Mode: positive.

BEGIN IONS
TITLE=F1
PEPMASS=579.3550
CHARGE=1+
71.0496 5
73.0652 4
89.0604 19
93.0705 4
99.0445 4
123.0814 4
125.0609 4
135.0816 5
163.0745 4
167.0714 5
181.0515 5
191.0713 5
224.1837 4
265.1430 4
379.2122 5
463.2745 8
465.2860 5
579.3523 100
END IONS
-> Fragments with one fitting formula: 135.0816 C9H11O+, 125.0609 C7H9O2+, 123.0814 C8H11O+, 93.0705 C7H9+, 89.0604 C4H9O2+. Formula: undetermined. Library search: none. Retention 208 s.

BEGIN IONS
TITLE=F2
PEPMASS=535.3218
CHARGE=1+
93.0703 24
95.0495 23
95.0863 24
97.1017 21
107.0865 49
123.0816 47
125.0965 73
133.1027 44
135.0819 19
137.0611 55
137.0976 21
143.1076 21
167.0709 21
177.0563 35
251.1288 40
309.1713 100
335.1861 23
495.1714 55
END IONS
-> Fragments with one fitting formula: 143.1076 C8H15O2+, 123.0816 C8H11O+, 107.0865 C8H11+, 97.1017 C7H13+, 95.0863 C7H11+, 93.0703 C7H9+. Formula: undetermined. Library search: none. Retention 235 s.

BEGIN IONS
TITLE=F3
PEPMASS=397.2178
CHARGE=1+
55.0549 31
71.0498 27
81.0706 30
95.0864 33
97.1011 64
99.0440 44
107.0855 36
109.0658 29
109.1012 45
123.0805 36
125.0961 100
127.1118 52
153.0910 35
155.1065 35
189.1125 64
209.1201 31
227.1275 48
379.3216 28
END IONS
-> Fragments with one fitting formula: 109.1012 C8H13+, 109.0658 C7H9O+, 107.0855 C8H11+, 97.1011 C7H13+, 95.0864 C7H11+, 81.0706 C6H9+, 55.0549 C4H7+. Tentative formulas, best first: C16H33N2O9+ 0.10. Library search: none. Retention 237 s.

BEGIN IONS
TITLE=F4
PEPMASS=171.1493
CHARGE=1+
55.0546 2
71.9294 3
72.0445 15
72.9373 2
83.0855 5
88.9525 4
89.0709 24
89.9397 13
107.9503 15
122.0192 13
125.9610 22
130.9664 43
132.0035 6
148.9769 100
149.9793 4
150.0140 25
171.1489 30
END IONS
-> Best ion formula, uncertain: C9H19N2O+. Much of the strong signal is not assigned to this ion. Retention 211 s.

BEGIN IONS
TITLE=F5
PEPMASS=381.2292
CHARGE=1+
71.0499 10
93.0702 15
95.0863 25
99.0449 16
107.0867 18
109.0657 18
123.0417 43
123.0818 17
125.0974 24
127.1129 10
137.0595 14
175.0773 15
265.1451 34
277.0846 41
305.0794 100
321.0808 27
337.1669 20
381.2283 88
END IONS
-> Best ion formula, uncertain: C21H33O6+. Retention 235 s.

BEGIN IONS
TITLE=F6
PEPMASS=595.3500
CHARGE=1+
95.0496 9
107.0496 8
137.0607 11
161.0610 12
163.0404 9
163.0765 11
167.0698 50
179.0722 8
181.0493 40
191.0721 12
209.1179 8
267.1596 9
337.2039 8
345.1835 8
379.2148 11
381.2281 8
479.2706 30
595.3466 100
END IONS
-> Formula: undetermined. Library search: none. Retention 220 s.

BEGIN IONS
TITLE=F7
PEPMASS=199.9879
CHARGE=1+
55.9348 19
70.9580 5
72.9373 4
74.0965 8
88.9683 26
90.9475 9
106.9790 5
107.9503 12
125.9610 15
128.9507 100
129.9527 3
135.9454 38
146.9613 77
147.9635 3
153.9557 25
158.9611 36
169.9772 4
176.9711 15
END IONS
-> Reads as inorganic or metal-containing ion. Confidence 0.80. Retention 210 s.

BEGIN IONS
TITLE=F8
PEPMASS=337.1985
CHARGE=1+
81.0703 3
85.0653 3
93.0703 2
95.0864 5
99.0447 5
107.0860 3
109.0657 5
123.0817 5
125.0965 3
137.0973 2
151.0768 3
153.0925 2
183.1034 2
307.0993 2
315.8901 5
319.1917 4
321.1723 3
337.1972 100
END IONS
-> Tentative formulas, best first: C19H29O5+ 0.68. If C19H29O5+: assigned ions: 319.1917 C19H27O4+, 137.0973 C9H13O+, 125.0965 C8H13O+, 123.0817 C8H11O+, 109.0657 C7H9O+, 107.0860 C8H11+, 99.0447 C5H7O2+, 95.0864 C7H11+, 93.0703 C7H9+, 85.0653 C5H9O+, 81.0703 C6H9+. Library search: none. Retention 227 s.

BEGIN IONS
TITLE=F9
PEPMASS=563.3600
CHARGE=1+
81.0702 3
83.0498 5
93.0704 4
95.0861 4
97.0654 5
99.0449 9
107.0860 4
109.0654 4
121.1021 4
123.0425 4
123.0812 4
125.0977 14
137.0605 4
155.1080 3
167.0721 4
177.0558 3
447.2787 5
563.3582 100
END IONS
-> Fragments with one fitting formula: 123.0812 C8H11O+, 121.1021 C9H13+, 107.0860 C8H11+, 99.0449 C5H7O2+, 95.0861 C7H11+, 93.0704 C7H9+, 81.0702 C6H9+. Formula: undetermined. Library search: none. Retention 234 s.

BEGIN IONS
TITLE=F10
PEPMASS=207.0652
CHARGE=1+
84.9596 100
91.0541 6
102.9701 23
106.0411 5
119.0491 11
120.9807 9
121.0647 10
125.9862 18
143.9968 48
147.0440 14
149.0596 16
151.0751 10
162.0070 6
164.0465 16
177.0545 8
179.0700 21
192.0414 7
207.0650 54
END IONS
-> Best ion formula, uncertain: C11H11O4+. Much of the strong signal is not assigned to this ion. Retention 229 s.

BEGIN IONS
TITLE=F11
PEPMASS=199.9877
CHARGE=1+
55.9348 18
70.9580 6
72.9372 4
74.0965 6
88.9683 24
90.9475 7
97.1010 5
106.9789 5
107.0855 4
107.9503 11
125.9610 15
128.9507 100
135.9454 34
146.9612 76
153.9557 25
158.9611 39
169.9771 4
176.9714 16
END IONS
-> Reads as inorganic or metal-containing ion. Confidence 0.80. Retention 232 s.

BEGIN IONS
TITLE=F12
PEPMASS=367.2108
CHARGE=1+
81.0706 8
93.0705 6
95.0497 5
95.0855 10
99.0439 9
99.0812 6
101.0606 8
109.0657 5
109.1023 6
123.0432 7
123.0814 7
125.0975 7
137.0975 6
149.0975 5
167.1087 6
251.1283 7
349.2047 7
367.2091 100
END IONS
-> Best ion formula, uncertain: C20H31O6+. Confidence 0.67. Retention 216 s.
Assigned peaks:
367.2091 precursor
251.1283 C14H19O4+
123.0814 C8H11O+
123.0432 C7H7O2+
109.1023 C8H13+
109.0657 C7H9O+
101.0606 C5H9O2+
99.0812 C6H11O+
99.0439 C5H7O2+
95.0855 C7H11+
95.0497 C6H7O+
93.0705 C7H9+
81.0706 C6H9+

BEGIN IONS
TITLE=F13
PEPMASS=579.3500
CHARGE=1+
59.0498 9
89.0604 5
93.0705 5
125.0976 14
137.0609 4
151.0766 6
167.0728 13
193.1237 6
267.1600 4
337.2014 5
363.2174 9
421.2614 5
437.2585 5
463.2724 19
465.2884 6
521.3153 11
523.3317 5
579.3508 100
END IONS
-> Fragments with one fitting formula: 93.0705 C7H9+, 89.0604 C4H9O2+, 59.0498 C3H7O+. Formula: undetermined. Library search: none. Retention 233 s.

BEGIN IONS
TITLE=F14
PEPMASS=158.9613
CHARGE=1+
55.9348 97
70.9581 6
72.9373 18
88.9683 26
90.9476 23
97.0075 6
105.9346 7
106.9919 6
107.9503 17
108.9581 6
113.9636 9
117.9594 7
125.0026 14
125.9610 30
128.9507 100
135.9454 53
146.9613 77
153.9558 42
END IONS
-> Reads as inorganic or metal-containing ion. Confidence 0.80. Retention 211 s.

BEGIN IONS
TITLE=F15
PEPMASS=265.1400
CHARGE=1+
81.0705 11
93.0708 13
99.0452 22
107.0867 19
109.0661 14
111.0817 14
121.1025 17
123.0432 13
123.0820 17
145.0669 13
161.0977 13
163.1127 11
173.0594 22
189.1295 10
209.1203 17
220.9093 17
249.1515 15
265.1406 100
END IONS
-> Best ion formula, uncertain: C13H22NaO4+. Another ion of the same compound would help confirm this. Retention 201 s.

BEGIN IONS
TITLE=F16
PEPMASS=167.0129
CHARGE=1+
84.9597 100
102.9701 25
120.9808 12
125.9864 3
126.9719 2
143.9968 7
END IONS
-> Reads as inorganic or metal-containing ion. Confidence 0.80. Retention 239 s.

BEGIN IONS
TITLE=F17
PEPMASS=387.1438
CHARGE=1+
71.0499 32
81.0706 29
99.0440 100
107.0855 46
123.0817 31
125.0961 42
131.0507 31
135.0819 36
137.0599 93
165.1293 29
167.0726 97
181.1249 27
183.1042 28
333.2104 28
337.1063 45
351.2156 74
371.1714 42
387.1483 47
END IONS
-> Best ion formula, uncertain: C21H23O7+. Confidence 0.88. Retention 216 s.
Assigned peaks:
337.1063 C20H17O5+ loss of CH6O2
137.0599 C8H9O2+
125.0961 C8H13O+
123.0817 C8H11O+
107.0855 C8H11+
99.0440 C5H7O2+
81.0706 C6H9+
71.0499 C4H7O+

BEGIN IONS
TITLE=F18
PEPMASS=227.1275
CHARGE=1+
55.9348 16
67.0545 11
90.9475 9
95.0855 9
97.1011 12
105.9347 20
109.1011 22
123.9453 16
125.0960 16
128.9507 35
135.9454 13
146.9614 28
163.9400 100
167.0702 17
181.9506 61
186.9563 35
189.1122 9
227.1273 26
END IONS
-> Reads as inorganic or metal-containing ion. May be an in-source fragment. Confidence 0.80. Retention 233 s.

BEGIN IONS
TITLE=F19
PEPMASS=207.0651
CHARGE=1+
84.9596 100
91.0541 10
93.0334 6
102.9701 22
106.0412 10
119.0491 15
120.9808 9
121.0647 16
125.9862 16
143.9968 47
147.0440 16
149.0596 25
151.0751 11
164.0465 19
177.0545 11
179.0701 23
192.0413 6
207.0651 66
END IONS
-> Best ion formula, uncertain: C11H11O4+. Retention 219 s.

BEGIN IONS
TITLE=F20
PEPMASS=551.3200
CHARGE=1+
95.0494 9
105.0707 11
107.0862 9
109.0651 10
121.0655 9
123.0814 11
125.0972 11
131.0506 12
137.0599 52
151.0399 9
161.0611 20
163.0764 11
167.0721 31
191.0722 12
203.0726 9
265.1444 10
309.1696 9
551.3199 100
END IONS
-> Fragments with one fitting formula: 125.0972 C8H13O+, 123.0814 C8H11O+, 107.0862 C8H11+, 105.0707 C8H9+. Formula: undetermined. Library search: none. Retention 217 s.

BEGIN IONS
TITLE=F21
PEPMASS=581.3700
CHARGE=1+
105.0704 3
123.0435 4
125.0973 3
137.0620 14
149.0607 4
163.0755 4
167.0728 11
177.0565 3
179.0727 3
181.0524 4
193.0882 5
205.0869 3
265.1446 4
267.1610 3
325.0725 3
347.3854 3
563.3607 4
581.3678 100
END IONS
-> Mass differences fit H2O to 563.3607. Fragments with one fitting formula: 125.0973 C8H13O+, 105.0704 C8H9+. Formula: undetermined. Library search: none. Retention 207 s.

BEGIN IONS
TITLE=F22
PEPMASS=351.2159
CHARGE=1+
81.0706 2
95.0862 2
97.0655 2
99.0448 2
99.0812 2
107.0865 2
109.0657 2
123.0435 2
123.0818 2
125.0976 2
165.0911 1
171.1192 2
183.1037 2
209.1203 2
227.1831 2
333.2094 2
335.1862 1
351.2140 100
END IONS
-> Ion formula C20H31O5+; adduct and structure open. This scan alone may not settle the call. Confidence 0.98. Retention 207 s.
Assigned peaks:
351.2140 precursor
335.1862 C19H27O5+ loss of CH4
165.0911 C10H13O2+
123.0435 C7H7O2+
109.0657 C7H9O+
107.0865 C8H11+
99.0812 C6H11O+
99.0448 C5H7O2+
97.0655 C6H9O+
95.0862 C7H11+
81.0706 C6H9+

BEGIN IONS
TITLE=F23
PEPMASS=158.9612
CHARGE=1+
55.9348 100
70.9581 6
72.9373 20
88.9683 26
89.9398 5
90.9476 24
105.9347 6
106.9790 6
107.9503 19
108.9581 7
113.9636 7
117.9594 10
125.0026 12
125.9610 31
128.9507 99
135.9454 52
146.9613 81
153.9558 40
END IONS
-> Reads as inorganic or metal-containing ion. Confidence 0.80. Retention 228 s.

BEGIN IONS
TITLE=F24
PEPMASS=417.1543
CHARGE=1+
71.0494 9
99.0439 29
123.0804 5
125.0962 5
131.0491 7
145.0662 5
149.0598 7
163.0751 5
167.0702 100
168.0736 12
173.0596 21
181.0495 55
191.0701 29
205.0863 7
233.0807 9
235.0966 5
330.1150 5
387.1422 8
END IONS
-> Likely formula C22H24O8 ([M+H]+, ion C22H25O8+). Confidence 0.79. Retention 214 s.
Assigned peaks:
387.1422 C21H23O7+ loss of CH2O
235.0966 C13H15O4+
233.0807 C13H13O4+
205.0863 C12H13O3+
191.0701 C11H11O3+
181.0495 C9H9O4+
173.0596 C11H9O2+
167.0702 C9H11O3+
163.0751 C10H11O2+
149.0598 C9H9O2+
131.0491 C9H7O+
125.0962 C8H13O+
123.0804 C8H11O+
99.0439 C5H7O2+
71.0494 C4H7O+
Structure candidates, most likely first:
COc1cc(C2OCC3C(c4cc(OC)c5c(c4)OCO5)OCC23)cc(OC)c1O as [M+H]+ 0.07
COc1cc(C2OCC3C(c4cc(OC)c(O)c(OC)c4)OCC23)cc(C=O)c1O as [M+H]+ 0.04
Ciwujiatone, COc1cc(C(=O)C2COC(c3cc(OC)c(O)c(OC)c3)C2CO)cc(OC)c1O as [M+H-H2O]+ 0.04
1-Acetoxypinoresinol, COc1cc(C2OCC3(OC(C)=O)C(c4ccc(O)c(OC)c4)OCC23)ccc1O as [M+H]+ 0.04
not listed 0.81

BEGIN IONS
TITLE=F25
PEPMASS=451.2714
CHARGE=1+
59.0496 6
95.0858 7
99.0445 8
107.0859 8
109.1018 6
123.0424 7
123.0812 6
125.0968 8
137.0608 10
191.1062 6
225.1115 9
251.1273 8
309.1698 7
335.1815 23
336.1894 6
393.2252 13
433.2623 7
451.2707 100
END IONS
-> Mass differences fit H2O to 433.2623. Fragments with one fitting formula: 125.0968 C8H13O+, 123.0812 C8H11O+, 109.1018 C8H13+, 107.0859 C8H11+, 95.0858 C7H11+, 59.0496 C3H7O+. Formula: undetermined. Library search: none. Retention 213 s.

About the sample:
Sample origin: Homo sapiens
Acquired on: Q Exactive
Preparation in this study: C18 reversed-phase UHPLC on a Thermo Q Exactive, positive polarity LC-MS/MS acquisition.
Material: feces
Method: C18 RP-UHPLC, positive mode, Q Exactive
Dataset: ONR HumanStudy
Tags: Sleep
